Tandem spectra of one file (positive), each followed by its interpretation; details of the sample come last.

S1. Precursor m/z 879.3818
145.0262 = 32
151.0728 = 25
174.0545 = 25
177.0542 = 999 "C10H9O3+"
178.0602 = 62
208.0611 = 27
248.1261 = 41
265.1540 = 86 "C14H21N2O3+"
266.1615 = 25
323.0916 = 187
324.0918 = 40
326.2319 = 27
337.2561 = 34
411.1949 = 64
412.1941 = 44
412.2873 = 26
439.1851 = 352 "C24H27N2O6+"
440.1879 = 149
462.2651 = 102
480.2822 = 66
498.2866 = 25
587.2396 = 120
588.2372 = 66
615.2370 = 435 "C39H35O7+"
616.2341 = 220
617.2494 = 49
703.3313 = 43
879.3820 = 60 "C48H55N4O12+ precursor"
Best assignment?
Likely formula C48H54N4O12 ([M+H]+, ion C48H55N4O12+). Retention 280 s.

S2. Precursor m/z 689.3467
126.0234 = 131 "C5H6N2S+•"
146.0602 = 189 "C9H8NO+"
151.0774 = 64 "C6H15O2S+"
159.0861 = 38
165.0916 = 43 "C10H13O2+"
174.0544 = 100 "C10H8NO2+"
175.0703 = 47 "C6H11N2O4+"
192.0648 = 235 "C10H10NO3+"
193.0668 = 41
199.1423 = 41 "C10H19N2O2+"
208.0632 = 109 "C7H14NO4S+"
209.1308 = 119
211.1459 = 61
213.1643 = 54 "C16H21+"
227.1428 = 164 "C16H19O+"
227.1782 = 49 "C17H23+"
237.1610 = 38
309.2549 = 39
319.2426 = 157
320.2458 = 64
337.2498 = 482
338.2537 = 156
339.2586 = 45
360.2276 = 37
368.1817 = 41
462.2641 = 999
463.2695 = 347
464.2706 = 84
Identity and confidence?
Tentative composition C36H53N2O9S+. Retention 321 s.
Ranked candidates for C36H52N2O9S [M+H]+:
CC(CCC(=O)NCCS(=O)(=O)O)C1CCC2C3C(O)CC4CC(OC(=O)CC5C(=O)Nc6ccccc65)CCC4(C)C3CC(O)C12C (in silico): 0.16
other: 0.84

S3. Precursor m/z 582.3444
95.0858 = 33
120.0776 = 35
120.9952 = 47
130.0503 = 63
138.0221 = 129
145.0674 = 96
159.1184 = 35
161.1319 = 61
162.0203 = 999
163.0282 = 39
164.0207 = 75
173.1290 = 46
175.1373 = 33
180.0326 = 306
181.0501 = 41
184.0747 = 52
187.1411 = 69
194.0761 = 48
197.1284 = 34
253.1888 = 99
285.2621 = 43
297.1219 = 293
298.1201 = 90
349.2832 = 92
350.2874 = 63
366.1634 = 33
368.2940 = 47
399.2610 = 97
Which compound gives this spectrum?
By mass alone: 161.1319 C12H17+, 130.0503 C5H8NO3+. Retention 329 s.

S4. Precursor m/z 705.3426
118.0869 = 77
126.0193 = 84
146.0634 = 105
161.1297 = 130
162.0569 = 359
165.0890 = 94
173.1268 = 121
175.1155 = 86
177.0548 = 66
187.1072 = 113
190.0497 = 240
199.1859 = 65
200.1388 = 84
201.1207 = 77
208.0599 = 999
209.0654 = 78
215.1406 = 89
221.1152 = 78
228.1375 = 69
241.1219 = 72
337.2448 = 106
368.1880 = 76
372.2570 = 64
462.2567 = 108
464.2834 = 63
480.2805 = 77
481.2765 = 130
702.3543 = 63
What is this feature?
By mass alone: 126.0193 C5H4NO3+, 118.0869 C5H12NO2+. Retention 285 s.

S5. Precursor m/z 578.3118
126.0206 = 87 "C2H8NO3S+"
145.0929 = 66
148.0022 = 669
159.1197 = 64 "C9H19S+"
185.1385 = 57
199.1481 = 65 "C15H19+"
215.1778 = 61
229.1555 = 60 "C14H22NaO+"
267.1747 = 58
342.1966 = 64
349.2843 = 104
378.2757 = 72
399.2408 = 63 "C18H39O7S+"
416.2943 = 383
417.2962 = 169
504.3055 = 103
524.2829 = 704
525.2895 = 253 "C28H45O7S+"
527.2922 = 58
542.2287 = 74
542.2949 = 999
543.2971 = 310
544.2463 = 62
545.2916 = 90
560.3040 = 417 "C29H47NNaO6S+"
561.3089 = 83
562.3142 = 155
576.2679 = 68
What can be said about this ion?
Tentative composition C29H49NNaO7S+. Class: Steroids and steroid derivatives. Retention 288 s.

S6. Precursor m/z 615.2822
120.0827 = 35
136.0731 = 34
151.0732 = 29
165.0867 = 52 "C5H13N2O4+"
175.0818 = 34
175.1142 = 35
187.1470 = 35
191.1077 = 27
200.1452 = 30
225.1044 = 27
226.0678 = 31
239.1207 = 31
243.1088 = 126 "C9H15N4O4+"
255.1070 = 72 "C10H15N4O4+"
255.2067 = 41 "C14H27N2O2+"
257.1317 = 36
271.1462 = 53 "C21H19+"
285.1212 = 411 "C16H17N2O3+"
286.1226 = 84
299.1382 = 999 "C17H19N2O3+"
300.1402 = 360
301.1504 = 52 "C12H21N4O5+"
313.1585 = 53 "C23H21O+"
315.1324 = 47 "C17H19N2O4+"
317.1493 = 212 "C17H21N2O4+"
318.1531 = 46
341.1164 = 35
342.1262 = 33
Identity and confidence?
Tentative composition C34H39N4O7+. Retention 341 s.

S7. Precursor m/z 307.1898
91.0555 = 83
95.0860 = 91 "C7H11+"
108.0504 = 59
110.0639 = 51
120.0847 = 44
123.0795 = 233 "C8H11O+"
137.0809 = 45 "C5H13O4+"
148.0825 = 46
151.0755 = 999 "C9H11O2+"
152.0795 = 139
153.0789 = 54
191.1063 = 123 "C12H15O2+"
193.0785 = 52
215.1153 = 45
219.1365 = 45 "C14H19O2+"
267.0874 = 51
290.1606 = 46
What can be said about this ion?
Likely formula C18H26O4 ([M+H]+, ion C18H27O4+). A better scan would help confirm this. Retention 287 s.
Ranked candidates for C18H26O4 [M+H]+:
5'-Carboxy-gamma-chromanol, Cc1c(O)cc2c(c1C)OC(C)(CCCC(C)C(=O)O)CC2: 0.31
other: 0.69

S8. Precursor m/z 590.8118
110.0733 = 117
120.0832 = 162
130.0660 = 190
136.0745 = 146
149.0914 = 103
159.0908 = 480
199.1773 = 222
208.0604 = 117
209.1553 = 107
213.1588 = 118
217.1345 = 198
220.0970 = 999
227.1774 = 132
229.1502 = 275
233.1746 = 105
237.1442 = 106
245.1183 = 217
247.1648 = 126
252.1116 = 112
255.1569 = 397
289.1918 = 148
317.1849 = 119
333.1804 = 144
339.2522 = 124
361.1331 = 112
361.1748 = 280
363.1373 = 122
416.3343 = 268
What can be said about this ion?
By mass alone: 159.0908 C10H11N2+, 149.0914 C5H13N2O3+, 130.0660 C9H8N+. Often a marker: 159.0908 (tryptophan immonium), 130.0660 (indole methylene); isomers are possible. Retention 306 s.

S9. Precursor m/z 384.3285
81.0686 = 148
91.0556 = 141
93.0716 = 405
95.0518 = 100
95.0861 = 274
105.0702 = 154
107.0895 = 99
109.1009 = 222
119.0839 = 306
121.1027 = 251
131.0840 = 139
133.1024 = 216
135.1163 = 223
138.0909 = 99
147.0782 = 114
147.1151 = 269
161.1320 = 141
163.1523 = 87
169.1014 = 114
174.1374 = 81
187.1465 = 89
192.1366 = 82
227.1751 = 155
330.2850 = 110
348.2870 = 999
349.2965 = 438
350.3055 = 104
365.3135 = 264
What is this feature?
By mass alone: 169.1014 C13H13+, 161.1320 C12H17+, 135.1163 C10H15+, 109.1009 C8H13+, 105.0702 C8H9+, 95.0861 C7H11+. Retention 318 s.

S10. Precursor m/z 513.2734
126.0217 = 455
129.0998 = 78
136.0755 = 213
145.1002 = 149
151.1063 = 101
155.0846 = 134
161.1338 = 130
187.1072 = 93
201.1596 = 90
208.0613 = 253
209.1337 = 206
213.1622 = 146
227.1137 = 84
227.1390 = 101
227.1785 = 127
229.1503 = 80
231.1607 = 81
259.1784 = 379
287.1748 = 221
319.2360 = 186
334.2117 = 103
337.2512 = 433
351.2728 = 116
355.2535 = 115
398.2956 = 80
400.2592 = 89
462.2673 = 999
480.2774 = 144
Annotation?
By mass alone: 155.0846 C12H11+, 151.1063 C5H15N2O3+. Retention 309 s.

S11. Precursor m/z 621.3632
109.1010 = 105 "C8H13+"
127.1124 = 69 "C8H15O+"
135.1182 = 92
151.0745 = 999 "C9H11O2+"
152.0793 = 67
153.1269 = 86 "C10H17O+"
165.0893 = 171
175.0718 = 177
177.0901 = 92 "C11H13O2+"
191.1049 = 577 "C12H15O2+"
191.1791 = 69 "C14H23+"
205.1216 = 540 "C13H17O2+"
206.1229 = 133
217.0781 = 89
219.1352 = 140
245.2237 = 78
247.0974 = 71 "C14H15O4+"
287.1998 = 64 "C19H27O2+"
289.2547 = 85
291.0857 = 159 "C15H15O6+"
327.1089 = 141 "C15H19O8+"
341.2435 = 123
409.3105 = 106 "C28H41O2+"
427.3188 = 329 "C28H43O3+"
428.3293 = 164 "C28H44O3+•"
443.3401 = 78
445.3317 = 102 "C28H45O4+"
540.0070 = 113
Identity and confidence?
Tentative composition C34H53O10+. Retention 361 s.

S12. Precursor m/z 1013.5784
177.0607 = 43
212.1183 = 35
227.1453 = 36
229.1519 = 41
299.1303 = 48 "C15H23O4S+"
319.2415 = 38
337.2282 = 47
337.2594 = 90 "C17H37O6+"
374.2465 = 34
462.2049 = 55 "C31H28NO3+"
462.2653 = 999
463.2676 = 323
464.2634 = 86
465.2574 = 36
480.2773 = 624
481.2794 = 225
482.2741 = 42
483.2842 = 48
498.2135 = 52
498.2824 = 672
499.2897 = 225
516.2969 = 236
517.3076 = 67
537.3068 = 41
538.2732 = 56
711.4305 = 36
840.0156 = 35
1013.5837 = 41 "C52H89N2O13S2+ precursor"
What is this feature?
Tentative composition C52H89N2O13S2+. Another ion of the same compound would help confirm this. Retention 277 s.

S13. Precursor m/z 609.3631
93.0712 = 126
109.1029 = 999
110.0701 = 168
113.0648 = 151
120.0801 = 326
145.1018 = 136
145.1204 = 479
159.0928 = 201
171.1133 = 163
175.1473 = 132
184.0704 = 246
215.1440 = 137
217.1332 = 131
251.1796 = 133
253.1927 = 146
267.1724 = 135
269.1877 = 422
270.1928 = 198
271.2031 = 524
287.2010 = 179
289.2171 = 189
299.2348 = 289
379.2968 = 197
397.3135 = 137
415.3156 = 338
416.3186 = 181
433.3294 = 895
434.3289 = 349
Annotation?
Mass differences fit C6H8O6 to 433.3294. By mass alone: 145.1018 C11H13+, 120.0801 C8H10N+. Often a marker: 120.0801 (phenylalanine immonium); isomers are possible. Retention 329 s.

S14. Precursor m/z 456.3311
85.0299 = 586
105.0752 = 70
107.0859 = 142 "C8H11+"
109.1022 = 65
110.0711 = 117
121.1001 = 190 "C9H13+"
135.1157 = 336 "C10H15+"
136.0730 = 82
137.0955 = 66 "C9H13O+"
144.1008 = 371 "C7H14NO2+"
147.1123 = 148
149.1320 = 176 "C11H17+"
157.0994 = 61
161.1340 = 150
163.1101 = 99
165.1275 = 151 "C11H17O+"
175.1446 = 154
177.1272 = 63 "C12H17O+"
181.1251 = 63
193.1600 = 77
195.1373 = 118 "C12H19O2+"
241.1940 = 114 "C18H25+"
259.2068 = 63
277.2162 = 354 "C18H29O2+"
278.2167 = 80
361.2388 = 60 "C22H33O4+"
379.2441 = 128
456.3306 = 999 "C25H46NO6+ precursor"
Identity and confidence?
Tentative composition C25H46NO6+. Retention 359 s.

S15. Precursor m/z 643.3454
95.0865 = 27
120.0823 = 32
145.0659 = 21
151.0775 = 108
152.0811 = 32
159.0902 = 43
165.0911 = 23
171.1506 = 21
175.0762 = 23
192.1106 = 24
199.0174 = 40
199.1809 = 29
205.0951 = 22
205.1209 = 31
217.0325 = 43
230.2435 = 48
242.1508 = 25
299.1511 = 23
317.2350 = 38
428.3237 = 24
467.3130 = 999 "C28H44NaO4+"
468.3185 = 379
469.3242 = 95
469.3636 = 25
483.2832 = 32
587.4167 = 20
643.3463 = 150 "C34H52NaO10+ precursor"
Which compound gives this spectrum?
Likely formula C34H52O10 ([M+Na]+, ion C34H52NaO10+). Retention 361 s.

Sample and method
Source: Mus musculus
Instrument: maXis
Study design: Antibiotic-treated mice were gavaged with individual bile acids (glycocholic, taurocholic, tyrosocholic, or a phenylalanocholic/leucocholic/tyrosocholic mix) or vehicle. Tissues and blood from many body sites were profiled by LC-MS to map bile acid distribution.
Preparation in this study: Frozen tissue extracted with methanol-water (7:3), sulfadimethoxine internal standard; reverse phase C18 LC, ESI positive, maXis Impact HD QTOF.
Health: healthy
Material: ileum
Background: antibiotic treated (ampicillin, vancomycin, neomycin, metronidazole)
Treatment: gavage of Taurocholic acid
Extract: methanol-water (7:3)
Method: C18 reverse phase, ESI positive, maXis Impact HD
Dataset: Antibiotic Mice All Tissue
